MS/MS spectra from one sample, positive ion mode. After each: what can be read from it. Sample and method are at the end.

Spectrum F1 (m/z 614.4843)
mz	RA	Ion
85.099	2
89.059	17	C4H9O2+
103.037	1
111.117	1
113.133	2	C8H17+
133.086	19
134.086	2
141.165	2
177.112	11
183.210	2	C13H27+
221.135	2
255.234	4
271.263	4	C17H35O2+
315.290	3	C19H39O3+
353.219	1
415.253	4	C18H39O10+
416.257	1
553.434	1
597.455	31	C31H65O10+
598.461	12
599.471	2
614.484	100	C31H68NO10+ (precursor)
Which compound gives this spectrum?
[M+NH4]+ of C31H64O10; a weak lead is CCCCCCCCCCCCCOCCOCCOCCOCCOCCOCCOCCOCCOCCO or something close to it. Class: Organooxygen compounds. Confidence 0.51. tR 6.9 min.
Possible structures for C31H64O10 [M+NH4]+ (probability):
CCCCCCCCCCCCCOCCOCCOCCOCCOCCOCCOCCOCCOCCO, p=0.37
CC(C)CCCCCCCCCCOCCOCCOCCOCCOCCOCCOCCOCCOCCO, p=0.06
CCCCCCCCCCC(C)COCCOCCOCCOCCOCCOCCOCCOCCOCCO, p=0.04
none of these, p=0.53

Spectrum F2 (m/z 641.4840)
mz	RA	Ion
85.100	2
87.043	4
89.059	27	C4H9O2+
133.086	26
177.112	12
221.137	4	C10H21O5+
227.237	3
255.232	100	C16H31O2+
256.237	10
265.163	3
271.265	4
315.291	5
459.278	6	C20H43O11+
625.453	10	C32H65O11+
639.371	5
641.485	25	C33H69O11+ (precursor)
Annotation?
Likely formula C33H68O11 ([M+H]+, ion C33H69O11+). Class: Organooxygen compounds. Confidence 0.86. tR 6.9 min.
Possible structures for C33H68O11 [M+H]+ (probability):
C13-Alcohol-10-ethoxylate, CCCCCCCCCCCCCOCCOCCOCCOCCOCCOCCOCCOCCOCCOCCO, p=0.46
none of these, p=0.54

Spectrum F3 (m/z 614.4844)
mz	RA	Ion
85.101	1	C6H13+
89.059	19	C4H9O2+
90.061	1
99.116	2	C7H15+
117.090	3	C6H13O2+
127.146	1
133.085	19
134.090	1
135.105	1
177.112	7
183.210	4	C13H27+
221.138	2	C10H21O5+
227.237	2	C15H31O+
255.233	1
271.264	3	C17H35O2+
315.288	3	C19H39O3+
415.251	3	C18H39O10+
597.456	27	C31H65O10+
598.462	11
599.459	2
612.430	1
614.485	100	C31H68NO10+ (precursor)
What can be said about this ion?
[M+NH4]+ of C31H64O10; a weak lead is CCCCCCCCCCCCCOCCOCCOCCOCCOCCOCCOCCOCCOCCO or something close to it. Class: Organooxygen compounds. Confidence 0.51. tR 6.9 min.
Possible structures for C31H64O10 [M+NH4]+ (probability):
CCCCCCCCCCCCCOCCOCCOCCOCCOCCOCCOCCOCCOCCO, p=0.37
CC(C)CCCCCCCCCCOCCOCCOCCOCCOCCOCCOCCOCCOCCO, p=0.06
CCCCCCCCCCC(C)COCCOCCOCCOCCOCCOCCOCCOCCOCCO, p=0.04
none of these, p=0.53

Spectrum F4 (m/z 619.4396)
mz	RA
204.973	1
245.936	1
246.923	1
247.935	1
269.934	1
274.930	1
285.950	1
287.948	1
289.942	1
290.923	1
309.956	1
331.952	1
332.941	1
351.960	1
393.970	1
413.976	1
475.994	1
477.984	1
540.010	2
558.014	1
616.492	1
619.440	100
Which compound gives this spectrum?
The ion is C31H64NaO10+. This ion alone may not settle the call. tR 6.9 min.

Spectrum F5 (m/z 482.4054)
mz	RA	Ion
85.099	4
89.059	35
117.090	2
133.085	23
177.112	12
221.136	2
227.237	3
271.263	6
283.178	20
284.174	3
315.293	4
377.327	2
421.351	3
465.379	100	C25H53O7+
466.381	27
467.392	3
482.404	33	C25H56NO7+ (precursor)
Identity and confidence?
Likely formula C25H52O7 ([M+NH4]+, ion C25H56NO7+). Class: Organooxygen compounds. Confidence 0.90. tR 6.9 min.
Possible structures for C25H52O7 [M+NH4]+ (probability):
CCCCCCCCCCCCCOCCOCCOCCOCCOCCOCCO, p=0.33
CC(C)CCCCCCCCCCOCCOCCOCCOCCOCCOCCO, p=0.15
none of these, p=0.52

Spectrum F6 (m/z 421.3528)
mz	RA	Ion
85.101	9	C6H13+
89.058	80
90.063	4
99.119	7
118.086	4
125.129	5
133.085	100
142.076	4
151.096	20	C6H15O4+
177.112	35
178.113	4
183.210	13	C13H27+
195.120	12
239.120	5
239.149	88	C10H23O6+
240.162	6
255.231	19
315.286	10
349.283	4
377.320	9
405.332	6
421.352	94	C23H49O6+ (precursor)
Which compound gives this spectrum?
Likely formula C23H48O6 ([M+H]+, ion C23H49O6+). Class: Organooxygen compounds. A better scan would help confirm this. Confidence 0.91. tR 7.0 min.
Possible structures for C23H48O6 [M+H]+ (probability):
2-[2-[2-[2-(2-tridecoxyethoxy)ethoxy]ethoxy]ethoxy]ethanol, CCCCCCCCCCCCCOCCOCCOCCOCCOCCO, p=0.44
none of these, p=0.56

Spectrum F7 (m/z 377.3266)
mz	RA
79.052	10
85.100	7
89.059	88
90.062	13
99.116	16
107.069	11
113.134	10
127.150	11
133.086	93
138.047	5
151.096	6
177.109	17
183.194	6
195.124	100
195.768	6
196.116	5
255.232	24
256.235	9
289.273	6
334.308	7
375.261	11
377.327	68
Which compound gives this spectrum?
The ion is C21H45O5+. A better scan would help confirm this. tR 7.0 min.

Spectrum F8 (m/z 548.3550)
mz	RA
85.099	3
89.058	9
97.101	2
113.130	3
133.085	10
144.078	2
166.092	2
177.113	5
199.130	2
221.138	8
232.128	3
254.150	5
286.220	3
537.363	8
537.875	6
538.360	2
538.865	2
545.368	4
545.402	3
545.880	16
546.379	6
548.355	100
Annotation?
Small ions: 97.101 C7H13+. No formula scored well. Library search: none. tR 7.0 min.

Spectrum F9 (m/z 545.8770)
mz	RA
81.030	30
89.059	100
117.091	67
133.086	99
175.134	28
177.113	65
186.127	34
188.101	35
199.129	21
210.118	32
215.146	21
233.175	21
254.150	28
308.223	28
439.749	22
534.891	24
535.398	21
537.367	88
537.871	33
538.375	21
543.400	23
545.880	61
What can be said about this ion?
Small ions: 117.091 C6H13O2+, 89.059 C4H9O2+. Often a marker: 89.059 (polyethylene glycol unit); isomers are possible. No formula scored well. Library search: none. tR 7.0 min.

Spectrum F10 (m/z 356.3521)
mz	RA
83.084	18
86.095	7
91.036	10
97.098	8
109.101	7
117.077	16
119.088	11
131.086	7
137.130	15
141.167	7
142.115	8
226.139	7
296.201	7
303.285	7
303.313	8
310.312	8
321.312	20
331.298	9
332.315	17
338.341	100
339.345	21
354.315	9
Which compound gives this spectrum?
The ion is C22H46NO2+. A better scan would help confirm this. tR 7.1 min.

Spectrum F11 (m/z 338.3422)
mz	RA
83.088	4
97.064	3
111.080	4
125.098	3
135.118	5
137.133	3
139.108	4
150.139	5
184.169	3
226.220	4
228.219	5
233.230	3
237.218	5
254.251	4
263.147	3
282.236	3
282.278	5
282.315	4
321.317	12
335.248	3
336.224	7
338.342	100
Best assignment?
Ion formula probably C22H44NO+. tR 7.1 min.

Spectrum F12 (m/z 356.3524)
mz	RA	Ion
83.082	8
95.086	8	C7H11+
97.101	17	C7H13+
99.121	7
100.079	7
109.100	6
114.091	10	C6H12NO+
114.125	7
131.087	8
136.081	8
142.120	7
145.065	6
149.095	6
247.257	9
282.279	9	C18H36NO+
304.309	10
313.291	17
331.285	14
331.313	10
332.320	7
338.341	100	C22H44NO+
339.346	21
Identity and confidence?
Likely formula C22H45NO2 ([M+H]+, ion C22H46NO2+). Confidence 0.73. tR 7.1 min.

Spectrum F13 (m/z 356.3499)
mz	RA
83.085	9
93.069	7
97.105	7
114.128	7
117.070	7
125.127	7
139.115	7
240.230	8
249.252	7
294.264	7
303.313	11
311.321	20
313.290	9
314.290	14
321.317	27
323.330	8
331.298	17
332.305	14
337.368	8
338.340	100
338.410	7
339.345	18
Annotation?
The ion is C22H46NO2+. A better scan would help confirm this. tR 7.1 min.

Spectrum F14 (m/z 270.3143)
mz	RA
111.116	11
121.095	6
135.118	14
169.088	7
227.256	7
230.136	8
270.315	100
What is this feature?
Ion formula probably C18H40N+. tR 7.1 min.

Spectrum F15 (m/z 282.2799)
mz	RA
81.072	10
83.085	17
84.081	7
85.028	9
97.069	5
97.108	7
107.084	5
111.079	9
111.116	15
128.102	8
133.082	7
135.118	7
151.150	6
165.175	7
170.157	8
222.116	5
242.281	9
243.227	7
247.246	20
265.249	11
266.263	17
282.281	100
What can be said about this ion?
Ion formula probably C18H36NO+. tR 7.2 min.

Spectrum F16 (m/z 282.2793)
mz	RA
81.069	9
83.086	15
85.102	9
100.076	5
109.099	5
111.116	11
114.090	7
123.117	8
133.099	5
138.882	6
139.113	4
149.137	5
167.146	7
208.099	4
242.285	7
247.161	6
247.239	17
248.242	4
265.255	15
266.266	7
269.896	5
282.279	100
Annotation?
The ion is C18H36NO+. A better scan would help confirm this. tR 7.2 min.

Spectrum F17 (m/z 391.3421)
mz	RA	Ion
85.100	10	C6H13+
86.094	23
99.112	10
132.103	13
133.086	6
135.114	10
151.091	12
195.122	100	C8H19O5+
196.126	14
199.170	10
237.978	6
242.276	8
269.251	10
287.267	7
303.291	6
322.277	8
371.291	5
389.261	12
391.342	24	C22H47O5+ (precursor)
Identity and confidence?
Ion formula probably C22H47O5+. Confidence 0.53. tR 7.2 min.
Possible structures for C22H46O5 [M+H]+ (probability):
2-[2-[2-(2-tetradecoxyethoxy)ethoxy]ethoxy]ethanol, CCCCCCCCCCCCCCOCCOCCOCCOCCO, p=0.37
none of these, p=0.63

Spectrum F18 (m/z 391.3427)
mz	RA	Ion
83.086	6	C6H11+
85.101	17	C6H13+
89.059	83
90.062	8
97.098	3
99.116	12
107.071	10
112.116	3
113.134	5
125.133	5	C9H17+
127.152	3
133.085	52
155.164	3
177.112	20
195.124	100
196.126	8
197.224	6
198.227	6
241.253	4	C16H33O+
285.281	8
375.283	2
391.342	85	C22H47O5+ (precursor)
Annotation?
Likely formula C22H46O5 ([M+H]+, ion C22H47O5+). A better scan would help confirm this. Confidence 0.71. tR 7.3 min.
Possible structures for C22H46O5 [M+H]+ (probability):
2-[2-[2-(2-tetradecoxyethoxy)ethoxy]ethoxy]ethanol, CCCCCCCCCCCCCCOCCOCCOCCOCCO, p=0.29
2-[2-[2-(2-tetradecan-6-yloxyethoxy)ethoxy]ethoxy]ethanol, CCCCCCCCC(CCCCC)OCCOCCOCCOCCO, p=0.04
none of these, p=0.67

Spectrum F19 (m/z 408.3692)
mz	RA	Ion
89.058	28
90.063	2
97.100	3
99.114	5
107.067	2
111.115	4
113.129	3
133.084	11
134.088	4
147.046	2
151.093	4
152.997	2
177.109	13
195.123	35	C8H19O5+
197.228	3
215.189	3
285.277	5
348.318	3
378.346	3
391.132	3
391.343	100	C22H47O5+
392.346	30
Identity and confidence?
Ion formula probably C22H50NO5+. A better scan would help confirm this. Confidence 0.73. tR 7.3 min.
Possible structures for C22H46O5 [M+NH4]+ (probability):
2-[2-[2-(2-tetradecoxyethoxy)ethoxy]ethoxy]ethanol, CCCCCCCCCCCCCCOCCOCCOCCOCCO, p=0.24
none of these, p=0.76

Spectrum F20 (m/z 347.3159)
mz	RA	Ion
85.100	32
89.057	27
90.062	7
95.084	11	C7H11+
133.083	13
134.088	10
141.165	12
151.095	100	C6H15O4+
165.125	6
201.127	8
248.872	10
287.297	9
What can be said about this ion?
Ion formula probably C20H43O4+. A better scan would help confirm this. Confidence 0.73. tR 7.3 min.
Possible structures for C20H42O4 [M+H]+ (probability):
2-[2-(2-tetradecoxyethoxy)ethoxy]ethanol, CCCCCCCCCCCCCCOCCOCCOCCO, p=0.25
none of these, p=0.75

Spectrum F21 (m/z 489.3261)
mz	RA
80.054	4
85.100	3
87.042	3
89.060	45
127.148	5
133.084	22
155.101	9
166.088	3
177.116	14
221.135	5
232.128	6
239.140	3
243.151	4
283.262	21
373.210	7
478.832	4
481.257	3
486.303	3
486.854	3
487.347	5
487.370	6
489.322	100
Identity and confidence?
Small ions: 127.148 C9H19+, 89.060 C4H9O2+. Often a marker: 89.060 (polyethylene glycol unit); isomers are possible. No formula scored well. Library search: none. tR 7.3 min.

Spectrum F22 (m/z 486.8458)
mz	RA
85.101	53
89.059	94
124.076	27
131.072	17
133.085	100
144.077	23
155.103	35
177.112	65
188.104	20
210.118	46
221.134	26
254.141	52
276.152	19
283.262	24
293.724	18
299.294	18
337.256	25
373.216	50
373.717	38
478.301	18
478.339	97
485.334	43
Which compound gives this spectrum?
Small ions: 124.076 C7H10NO+, 89.059 C4H9O2+, 85.101 C6H13+. Often a marker: 89.059 (polyethylene glycol unit); isomers are possible. No formula scored well. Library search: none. tR 7.3 min.

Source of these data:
Species: Homo sapiens
MS platform: maXis
Study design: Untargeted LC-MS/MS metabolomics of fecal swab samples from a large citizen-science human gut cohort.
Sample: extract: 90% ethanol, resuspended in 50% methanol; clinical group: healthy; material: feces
Data set: AmericanGut3K dataset
